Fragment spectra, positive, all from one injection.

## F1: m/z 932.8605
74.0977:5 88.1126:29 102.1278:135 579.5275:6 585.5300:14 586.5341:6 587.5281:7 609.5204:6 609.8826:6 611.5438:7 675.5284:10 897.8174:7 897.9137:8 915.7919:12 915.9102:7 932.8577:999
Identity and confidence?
Fragments with one fitting formula: 102.1278 C6H16N+, 88.1126 C5H14N+. No confident formula. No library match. RT 10.4 min.

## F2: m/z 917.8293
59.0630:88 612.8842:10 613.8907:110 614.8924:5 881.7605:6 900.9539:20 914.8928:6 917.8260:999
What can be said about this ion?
Ion formula C57H109N2O6+; adduct and structure open. Another ion of the same compound would help confirm this. RT 10.6 min.

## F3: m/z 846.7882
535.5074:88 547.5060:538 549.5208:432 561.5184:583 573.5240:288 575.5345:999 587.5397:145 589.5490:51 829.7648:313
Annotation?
Best ion formula, uncertain: C54H104NO5+. Another ion of the same compound would help confirm this. RT 10.6 min.
Peak formulas, by exact mass: 829.7648 C54H101O5+ (loss of NH3); 587.5397 C39H71O3+; 573.5240 C38H69O3+; 549.5208 C36H69O3+; 547.5060 C36H67O3+; 535.5074 C35H67O3+

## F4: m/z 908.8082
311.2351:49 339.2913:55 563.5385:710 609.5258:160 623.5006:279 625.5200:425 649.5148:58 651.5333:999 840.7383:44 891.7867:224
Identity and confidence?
No confident formula. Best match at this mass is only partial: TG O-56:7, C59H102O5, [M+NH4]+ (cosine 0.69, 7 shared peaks). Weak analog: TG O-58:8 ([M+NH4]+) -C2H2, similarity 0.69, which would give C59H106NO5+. RT 10.7 min.

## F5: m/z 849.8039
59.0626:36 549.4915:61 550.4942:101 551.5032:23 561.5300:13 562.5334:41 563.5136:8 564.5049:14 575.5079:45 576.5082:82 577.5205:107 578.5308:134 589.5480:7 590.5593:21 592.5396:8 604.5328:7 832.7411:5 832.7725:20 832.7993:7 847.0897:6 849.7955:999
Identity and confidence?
Ion formula C53H105N2O5+; adduct and structure open. Another ion of the same compound would help confirm this. RT 10.7 min.
Peak formulas, by exact mass: 849.7955 precursor; 832.7725 C53H102NO5+ (loss of NH3); 589.5480 C34H73N2O5+; 577.5205 C37H69O4+; 576.5082 C37H68O4+•; 563.5136 C35H67N2O3+; 551.5032 C35H67O4+

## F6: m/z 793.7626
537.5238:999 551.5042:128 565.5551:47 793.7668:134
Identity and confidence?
Ion formula C51H101O5+; adduct and structure open. This scan alone may not settle the call. RT 10.9 min.
Peak formulas, by exact mass: 793.7668 precursor; 565.5551 C37H73O3+; 551.5042 C35H67O4+; 537.5238 C35H69O3+

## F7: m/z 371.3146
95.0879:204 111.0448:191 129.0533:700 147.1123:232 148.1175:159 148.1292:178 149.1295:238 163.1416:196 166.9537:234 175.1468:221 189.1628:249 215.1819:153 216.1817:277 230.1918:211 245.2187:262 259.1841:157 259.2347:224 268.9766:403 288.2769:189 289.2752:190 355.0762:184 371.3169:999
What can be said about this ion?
Fragments with one fitting formula: 147.1123 C6H15N2O2+, 111.0448 C6H7O2+. No confident formula. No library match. RT 11.0 min.

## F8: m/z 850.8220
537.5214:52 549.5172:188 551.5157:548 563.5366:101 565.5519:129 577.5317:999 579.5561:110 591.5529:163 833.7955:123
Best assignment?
Ion formula C54H108NO5+; adduct and structure open. Some main peaks are unassigned, so the spectrum may be mixed. RT 11.1 min.

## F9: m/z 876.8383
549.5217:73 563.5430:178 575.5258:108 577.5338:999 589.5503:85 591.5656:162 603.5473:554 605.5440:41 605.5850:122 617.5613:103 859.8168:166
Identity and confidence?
Best ion formula, uncertain: C56H110NO5+. This scan alone may not settle the call. RT 11.1 min.

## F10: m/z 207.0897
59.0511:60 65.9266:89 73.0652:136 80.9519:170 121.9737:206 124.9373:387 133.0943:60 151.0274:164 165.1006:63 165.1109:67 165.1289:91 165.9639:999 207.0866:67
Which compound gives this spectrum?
Reads as calcium adduct ion (CaC8H18NONa+). RT 11.1 min.

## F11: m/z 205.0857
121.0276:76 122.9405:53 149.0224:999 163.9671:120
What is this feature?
Likely Monobutyl phthalate, CCCCOC(=O)c1ccccc1C(=O)O or a close isomer (C12H14O4, [M+H-H2O]+). Class: Benzene and substituted derivatives. RT 11.2 min.
Chance of each structure for C12H14O4 [M+H-H2O]+: Monobutyl phthalate, CCCCOC(=O)c1ccccc1C(=O)O: 48%; something else: 52%
Peak formulas, by exact mass: 149.0224 C8H5O3+ (loss of C4H8); 121.0276 C7H5O2+ (loss of C5H8O)

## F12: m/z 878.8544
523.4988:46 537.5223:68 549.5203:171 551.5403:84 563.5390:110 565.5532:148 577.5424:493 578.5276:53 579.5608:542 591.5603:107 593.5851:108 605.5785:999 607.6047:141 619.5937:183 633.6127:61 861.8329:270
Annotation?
Best ion formula, uncertain: C56H112NO5+. RT 11.3 min.
Peak formulas, by exact mass: 607.6047 C40H79O3+; 593.5851 C39H77O3+; 565.5532 C37H73O3+; 563.5390 C37H71O3+; 551.5403 C36H71O3+; 549.5203 C36H69O3+; 537.5223 C35H69O3+

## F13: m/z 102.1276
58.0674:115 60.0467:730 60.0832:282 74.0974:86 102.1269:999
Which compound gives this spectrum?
Best ion formula, uncertain: C6H16N+. RT 11.3 min.

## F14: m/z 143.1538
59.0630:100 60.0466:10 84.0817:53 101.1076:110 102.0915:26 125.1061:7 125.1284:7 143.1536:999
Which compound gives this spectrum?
C8H19N2+; most likely C8H18N2 as [M+H]+. No structure assigned. Class: Organonitrogen compounds. RT 11.3 min.
Chance of each structure for C8H18N2 [M+H]+: N,N'-di(propan-2-yl)ethene-1,2-diamine, CC(C)NC=CNC(C)C: 6%; N,N'-di(propan-2-yl)ethanimidamide, CC(=NC(C)C)NC(C)C: 6%; something else: 88%
Peak formulas, by exact mass: 143.1536 precursor; 101.1076 C5H13N2+ (loss of C3H6); 84.0817 C5H10N+ (loss of C3H9N)

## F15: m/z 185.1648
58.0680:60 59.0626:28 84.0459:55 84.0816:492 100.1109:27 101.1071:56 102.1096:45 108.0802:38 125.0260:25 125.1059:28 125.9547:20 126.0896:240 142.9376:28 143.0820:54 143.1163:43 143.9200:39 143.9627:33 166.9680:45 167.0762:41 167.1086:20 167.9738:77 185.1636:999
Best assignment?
Best ion formula, uncertain: C10H21N2O+. This spectrum alone may not be enough to confirm it. RT 11.5 min.
Peak formulas, by exact mass: 185.1636 precursor; 108.0802 C7H10N+ (loss of C3H11NO); 101.1071 C5H13N2+ (loss of C5H8O); 100.1109 C6H14N+ (loss of C4H7NO); 84.0816 C5H10N+

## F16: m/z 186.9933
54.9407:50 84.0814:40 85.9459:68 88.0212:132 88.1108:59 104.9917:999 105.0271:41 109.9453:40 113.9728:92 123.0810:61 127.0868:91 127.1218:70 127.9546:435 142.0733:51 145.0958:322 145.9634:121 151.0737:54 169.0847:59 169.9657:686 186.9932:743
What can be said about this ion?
Precursor loses NH3 to 169.9657. No confident formula. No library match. RT 11.5 min.

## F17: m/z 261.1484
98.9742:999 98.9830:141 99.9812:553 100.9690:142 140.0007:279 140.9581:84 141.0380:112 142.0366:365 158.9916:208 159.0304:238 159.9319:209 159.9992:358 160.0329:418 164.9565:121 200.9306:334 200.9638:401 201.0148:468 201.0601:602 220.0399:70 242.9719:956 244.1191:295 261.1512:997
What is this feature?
Ion formula C16H21O3+; adduct and structure open. Another ion of the same compound would help confirm this. RT 11.6 min.

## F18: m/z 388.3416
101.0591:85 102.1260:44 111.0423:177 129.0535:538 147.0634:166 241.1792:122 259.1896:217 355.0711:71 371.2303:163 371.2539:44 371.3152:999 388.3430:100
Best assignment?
Precursor loses NH3 to 371.3152. Formula candidates: C22H46NO4+ 0.86. Top candidate: [M+NH4]+ of C22H42O4. Under C22H46NO4+: assigned ions: 371.3152 C22H43O4+, 259.1896 C14H27O4+, 129.0535 C6H9O3+, 101.0591 C5H9O2+. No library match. RT 11.6 min.

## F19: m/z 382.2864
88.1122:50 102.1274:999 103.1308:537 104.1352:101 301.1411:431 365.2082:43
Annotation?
Fragments with one fitting formula: 102.1274 C6H16N+, 88.1122 C5H14N+. No confident formula. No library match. RT 11.6 min.

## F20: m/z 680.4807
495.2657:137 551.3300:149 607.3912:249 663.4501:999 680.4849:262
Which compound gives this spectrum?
Likely Tris(2,4-di-tert-butylphenyl)phosphate, CC(C)(C)c1ccc(OP(=O)(Oc2ccc(C(C)(C)C)cc2C(C)(C)C)Oc2ccc(C(C)(C)C)cc2C(C)(C)C)c(C(C)(C)C)c1 or a close isomer (C42H63O4P, [M+NH4]+). Class: Organic phosphoric acids and derivatives. RT 11.6 min.
Chance of each structure for C42H63O4P [M+NH4]+: Tris(2,4-di-tert-butylphenyl)phosphate, CC(C)(C)c1ccc(OP(=O)(Oc2ccc(C(C)(C)C)cc2C(C)(C)C)Oc2ccc(C(C)(C)C)cc2C(C)(C)C)c(C(C)(C)C)c1: 36%; tris(3,5-ditert-butylphenyl) phosphate, CC(C)(C)c1cc(OP(=O)(Oc2cc(C(C)(C)C)cc(C(C)(C)C)c2)Oc2cc(C(C)(C)C)cc(C(C)(C)C)c2)cc(C(C)(C)C)c1: 4%; something else: 60%
Peak formulas, by exact mass: 680.4849 precursor; 663.4501 C42H64O4P+ (loss of NH3); 607.3912 C38H56O4P+ (loss of C4H11N); 551.3300 C34H48O4P+; 495.2657 C30H40O4P+

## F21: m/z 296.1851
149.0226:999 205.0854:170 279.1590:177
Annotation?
Likely Dibutyl phthalate, CCCCOC(=O)c1ccccc1C(=O)OCCCC or a close isomer (C16H22O4, [M+NH4]+). Class: Benzene and substituted derivatives. RT 11.7 min.
Chance of each structure for C16H22O4 [M+NH4]+: Dibutyl phthalate, CCCCOC(=O)c1ccccc1C(=O)OCCCC: 45%; Diisobutyl phthalate, CC(C)COC(=O)c1ccccc1C(=O)OCC(C)C: 3%; something else: 52%
Peak formulas, by exact mass: 279.1590 C16H23O4+ (loss of NH3); 149.0226 C8H5O3+

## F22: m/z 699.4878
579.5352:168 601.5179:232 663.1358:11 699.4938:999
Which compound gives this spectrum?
C37H73NaO8P+; most likely C37H73O8P as [M+Na]+. No structure assigned. RT 12.2 min.
Peak formulas, by exact mass: 699.4938 precursor; 601.5179 C37H70NaO4+ (loss of H3PO4); 579.5352 C35H72NaO4+

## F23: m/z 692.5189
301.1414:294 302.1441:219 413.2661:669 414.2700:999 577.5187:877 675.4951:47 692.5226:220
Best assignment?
Best ion formula, uncertain: C37H75NO8P+. Class: Glycerophospholipids. RT 12.5 min.
Peak formulas, by exact mass: 692.5226 precursor; 675.4951 C37H72O8P+ (loss of NH3); 413.2661 C19H42O7P+

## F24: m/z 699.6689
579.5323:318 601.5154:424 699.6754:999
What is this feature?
Reads as inorganic or metal-containing ion. RT 12.5 min.

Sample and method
Organism: Mus musculus
Study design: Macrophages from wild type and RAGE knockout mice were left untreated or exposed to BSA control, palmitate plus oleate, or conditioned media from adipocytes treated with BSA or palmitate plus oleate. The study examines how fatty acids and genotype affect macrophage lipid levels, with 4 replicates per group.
Genotype: RAGE knockout
Method: QTOF positive mode
Material: macrophages
Treatment: adipocyte conditioned medium, BSA
Title: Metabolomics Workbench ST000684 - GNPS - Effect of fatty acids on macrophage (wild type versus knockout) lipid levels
Keywords: Metabolomics Workbench, ST000684, MS analysis
